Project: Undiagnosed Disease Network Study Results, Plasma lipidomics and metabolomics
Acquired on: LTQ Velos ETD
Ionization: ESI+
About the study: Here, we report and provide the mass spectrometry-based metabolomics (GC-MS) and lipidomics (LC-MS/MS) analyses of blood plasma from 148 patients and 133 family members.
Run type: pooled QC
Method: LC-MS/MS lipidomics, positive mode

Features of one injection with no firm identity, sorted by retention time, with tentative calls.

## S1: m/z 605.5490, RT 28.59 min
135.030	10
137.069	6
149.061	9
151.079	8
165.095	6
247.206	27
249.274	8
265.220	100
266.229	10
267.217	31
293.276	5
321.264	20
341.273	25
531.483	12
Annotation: Best ion formula, uncertain: C39H73O4+. Some main peaks are unassigned, so the spectrum may be mixed.

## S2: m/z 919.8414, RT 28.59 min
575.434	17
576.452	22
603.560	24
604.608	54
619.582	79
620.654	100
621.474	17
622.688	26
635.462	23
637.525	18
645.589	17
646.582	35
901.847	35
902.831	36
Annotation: Best ion formula, uncertain: C57H111N2O6+. This ion alone may not settle the call.

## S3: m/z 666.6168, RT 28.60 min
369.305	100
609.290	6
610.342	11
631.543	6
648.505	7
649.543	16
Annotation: Composition C45H80NO2+; not identified further. This scan alone may not settle the call.

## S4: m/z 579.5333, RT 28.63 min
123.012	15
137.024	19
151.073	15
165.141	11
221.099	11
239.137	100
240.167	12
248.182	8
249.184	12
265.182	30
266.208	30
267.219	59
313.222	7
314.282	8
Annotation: Composition C37H71O4+; not identified further. This scan alone may not settle the call. Some main peaks are unassigned, so the spectrum may be mixed.

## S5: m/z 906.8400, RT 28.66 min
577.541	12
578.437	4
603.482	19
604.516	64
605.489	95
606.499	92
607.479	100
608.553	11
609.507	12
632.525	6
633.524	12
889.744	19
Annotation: Best ion formula, uncertain: C57H110NO6+. What was isolated is the M+2 isotope of that ion.

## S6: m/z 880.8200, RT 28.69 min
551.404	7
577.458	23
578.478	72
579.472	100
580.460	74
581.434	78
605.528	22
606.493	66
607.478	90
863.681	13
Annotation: Best ion formula, uncertain: C55H108NO6+. What was isolated is the M+2 isotope of that ion.

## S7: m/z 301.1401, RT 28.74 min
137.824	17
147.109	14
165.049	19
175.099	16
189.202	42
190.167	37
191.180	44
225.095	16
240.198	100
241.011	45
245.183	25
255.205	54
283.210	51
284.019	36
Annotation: Composition C16H22NaO4+; not identified further. This scan alone may not settle the call. Some main peaks are unassigned, so the spectrum may be mixed.

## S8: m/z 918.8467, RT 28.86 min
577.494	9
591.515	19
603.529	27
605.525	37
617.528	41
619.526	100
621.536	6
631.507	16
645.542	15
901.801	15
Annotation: Composition C58H112NO6+; not identified further. This scan alone may not settle the call.

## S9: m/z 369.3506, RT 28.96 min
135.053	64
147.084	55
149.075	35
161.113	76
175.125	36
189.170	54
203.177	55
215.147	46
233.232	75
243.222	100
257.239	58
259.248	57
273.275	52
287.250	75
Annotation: Best ion formula, uncertain: C27H45+. This scan alone may not settle the call. Some main peaks are unassigned, so the spectrum may be mixed.

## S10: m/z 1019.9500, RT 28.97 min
95.085	10	C7H11+
109.101	8	C8H13+
121.101	5	C9H13+
135.117	10	C10H15+
147.117	12	C11H15+
149.133	8	C11H17+
161.132	14	C12H17+
175.148	7	C13H19+
287.272	6	C21H35+
369.352	36	C27H45+
689.624	8	C48H81O2+
697.665	7	C51H85+
737.697	12	C54H89+
1019.951	100	precursor
Annotation: Ion C72H123O2+, likely [M+H]+ of C72H122O2; structure open. This scan alone may not settle the call. Estimated probability 0.71.
Ranked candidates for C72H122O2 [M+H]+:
CC(C)CCCC(C)C1CCC2C3CC=C4CC(CCCCCCCCC=CCCCCCCCC(=O)OC5CCC6(C)C(=CCC7C6CCC6(C)C(C(C)CCCC(C)C)CCC76)C5)CCC4(C)C3CCC12C (0.25)
other (0.75)

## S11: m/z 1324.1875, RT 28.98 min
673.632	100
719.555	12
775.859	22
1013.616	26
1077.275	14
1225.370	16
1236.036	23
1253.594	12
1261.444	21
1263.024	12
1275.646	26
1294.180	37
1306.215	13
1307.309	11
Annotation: Composition C90H156NaO4+; not identified further. This ion alone may not settle the call.

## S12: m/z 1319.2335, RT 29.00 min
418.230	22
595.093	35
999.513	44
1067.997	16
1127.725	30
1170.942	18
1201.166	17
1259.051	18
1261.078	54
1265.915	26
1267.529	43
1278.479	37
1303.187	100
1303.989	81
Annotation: Best ion formula, uncertain: C90H160NO4+. This ion alone may not settle the call. Some main peaks are unassigned, so the spectrum may be mixed.

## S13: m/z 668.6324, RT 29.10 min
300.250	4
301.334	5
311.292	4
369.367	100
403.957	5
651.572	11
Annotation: Composition C45H82NO2+; not identified further. This scan alone may not settle the call. Some main peaks are unassigned, so the spectrum may be mixed.

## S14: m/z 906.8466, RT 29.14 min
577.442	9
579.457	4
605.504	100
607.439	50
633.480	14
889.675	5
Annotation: Best ion formula, uncertain: C57H112NO6+. This scan alone may not settle the call. Some main peaks are unassigned, so the spectrum may be mixed.

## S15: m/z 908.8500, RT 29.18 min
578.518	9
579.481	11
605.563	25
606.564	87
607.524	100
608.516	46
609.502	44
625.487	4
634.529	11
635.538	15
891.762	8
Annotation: Best ion formula, uncertain: C57H112NO6+. What was isolated is the M+2 isotope of that ion.

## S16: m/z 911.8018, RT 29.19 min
109.101	1	C8H13+
265.253	1	C18H33O+
267.268	1	C18H35O+
577.519	1
599.501	2	C37H68NaO4+
605.551	14	C39H73O4+
606.554	1
607.566	8
627.532	16	C39H72NaO4+
628.537	1
629.548	7
633.583	2	C41H77O4+
655.565	2	C41H76NaO4+
911.804	100	precursor
Annotation: Ion C57H108NaO6+, likely [M+Na]+ of C57H108O6; structure open. Estimated probability 0.87.

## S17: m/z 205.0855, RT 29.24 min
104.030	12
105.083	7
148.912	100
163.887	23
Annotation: Best ion formula, uncertain: C12H13O3+. This scan alone may not settle the call. Some main peaks are unassigned, so the spectrum may be mixed.

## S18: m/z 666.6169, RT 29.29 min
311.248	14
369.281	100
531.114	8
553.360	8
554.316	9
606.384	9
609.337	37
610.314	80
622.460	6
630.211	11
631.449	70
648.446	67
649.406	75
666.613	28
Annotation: Best ion formula, uncertain: C45H80NO2+. This scan alone may not settle the call. Some main peaks are unassigned, so the spectrum may be mixed.

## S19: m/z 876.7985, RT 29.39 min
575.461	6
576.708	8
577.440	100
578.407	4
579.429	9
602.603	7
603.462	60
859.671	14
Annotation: Best ion formula, uncertain: C55H106NO6+. This scan alone may not settle the call. Some main peaks are unassigned, so the spectrum may be mixed.

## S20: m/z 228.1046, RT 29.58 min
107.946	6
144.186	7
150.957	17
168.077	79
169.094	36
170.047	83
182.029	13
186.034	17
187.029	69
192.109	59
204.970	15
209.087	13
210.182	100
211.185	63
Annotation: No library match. Formula: undetermined.

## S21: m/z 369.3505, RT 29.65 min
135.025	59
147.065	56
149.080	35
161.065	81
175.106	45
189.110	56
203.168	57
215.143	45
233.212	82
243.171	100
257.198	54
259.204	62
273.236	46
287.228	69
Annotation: Best ion formula, uncertain: C27H45+. This scan alone may not settle the call. Some main peaks are unassigned, so the spectrum may be mixed.

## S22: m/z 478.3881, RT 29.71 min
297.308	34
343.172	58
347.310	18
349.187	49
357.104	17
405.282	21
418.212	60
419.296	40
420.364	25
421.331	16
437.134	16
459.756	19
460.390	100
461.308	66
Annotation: Best ion formula, uncertain: C29H52NO4+. Some main peaks are unassigned, so the spectrum may be mixed.

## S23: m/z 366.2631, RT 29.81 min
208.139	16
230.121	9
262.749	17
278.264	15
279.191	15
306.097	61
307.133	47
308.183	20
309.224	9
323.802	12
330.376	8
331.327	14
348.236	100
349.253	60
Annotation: Best ion formula, uncertain: C21H36NO4+. This scan alone may not settle the call. Some main peaks are unassigned, so the spectrum may be mixed.

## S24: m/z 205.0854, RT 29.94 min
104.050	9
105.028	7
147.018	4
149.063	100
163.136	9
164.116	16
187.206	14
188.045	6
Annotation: Best ion formula, uncertain: C12H13O3+. This scan alone may not settle the call. Some main peaks are unassigned, so the spectrum may be mixed.

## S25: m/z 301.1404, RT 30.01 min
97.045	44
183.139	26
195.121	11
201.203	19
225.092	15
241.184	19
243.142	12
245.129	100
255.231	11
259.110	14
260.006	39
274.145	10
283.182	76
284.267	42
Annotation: Best ion formula, uncertain: C16H22NaO4+. This scan alone may not settle the call.

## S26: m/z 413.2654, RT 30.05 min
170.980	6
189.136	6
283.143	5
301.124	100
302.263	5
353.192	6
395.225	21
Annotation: Composition C24H38NaO4+; not identified further. This ion alone may not settle the call. Some main peaks are unassigned, so the spectrum may be mixed.

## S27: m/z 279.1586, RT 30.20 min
149.023	100	C8H5O3+
Annotation: Ion C16H23O4+, likely [M+H]+ of C16H22O4; structure open. Likely class: Benzene and substituted derivatives. Estimated probability 0.80.
Ranked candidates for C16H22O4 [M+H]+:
Dibutyl phthalate, CCCCOC(=O)c1ccccc1C(=O)OCCCC (0.27)
Octyl hydrogen phthalate, CCCCCCCCOC(=O)c1ccccc1C(=O)O (0.07)
Diisobutyl phthalate, CC(C)COC(=O)c1ccccc1C(=O)OCC(C)C (0.07)
other (0.59)

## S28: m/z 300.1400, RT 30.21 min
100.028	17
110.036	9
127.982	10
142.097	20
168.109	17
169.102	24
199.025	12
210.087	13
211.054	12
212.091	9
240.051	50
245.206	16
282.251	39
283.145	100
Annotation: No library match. Formula: undetermined.

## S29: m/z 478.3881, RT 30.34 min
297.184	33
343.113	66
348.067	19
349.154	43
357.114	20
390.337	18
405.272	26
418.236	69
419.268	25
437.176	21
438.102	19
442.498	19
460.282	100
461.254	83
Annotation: Best ion formula, uncertain: C29H52NO4+. Some main peaks are unassigned, so the spectrum may be mixed.
